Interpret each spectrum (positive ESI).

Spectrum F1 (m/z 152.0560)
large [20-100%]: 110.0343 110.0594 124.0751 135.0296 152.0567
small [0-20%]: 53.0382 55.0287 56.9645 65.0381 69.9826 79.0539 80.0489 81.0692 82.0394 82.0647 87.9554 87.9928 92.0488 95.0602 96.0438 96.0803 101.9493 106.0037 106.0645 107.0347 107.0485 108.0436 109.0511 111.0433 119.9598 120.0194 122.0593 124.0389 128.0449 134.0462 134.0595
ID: Losses from the precursor: NH3 to 135.0296, HNCO to 109.0511. Composition C5H6N5O+; not identified further. Retention time: 315 s.

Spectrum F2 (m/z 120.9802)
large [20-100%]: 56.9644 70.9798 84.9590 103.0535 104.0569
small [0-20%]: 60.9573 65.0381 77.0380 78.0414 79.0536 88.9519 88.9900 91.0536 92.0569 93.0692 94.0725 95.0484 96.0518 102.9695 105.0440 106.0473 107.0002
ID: Probably not a sample metabolite as such: calcium adduct ion, CaCH5O4+. Retention time: 315 s.

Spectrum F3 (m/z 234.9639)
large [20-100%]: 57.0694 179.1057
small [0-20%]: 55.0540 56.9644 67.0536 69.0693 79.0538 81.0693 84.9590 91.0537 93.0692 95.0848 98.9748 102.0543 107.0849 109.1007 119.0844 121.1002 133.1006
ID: Formula: undetermined. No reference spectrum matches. Retention time: 315 s.

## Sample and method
Sample origin: Homo sapiens
Mass spectrometer: Orbitrap Fusion Lumos
Study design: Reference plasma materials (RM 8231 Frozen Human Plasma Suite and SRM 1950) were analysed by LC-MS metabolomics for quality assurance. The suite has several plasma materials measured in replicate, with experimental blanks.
Run details: group: suite 3 material C; method: C18 HSS T3, positive mode; extract: cold ethanol protein precipitation; material: plasma (NIST RM 8231 suite)
Title: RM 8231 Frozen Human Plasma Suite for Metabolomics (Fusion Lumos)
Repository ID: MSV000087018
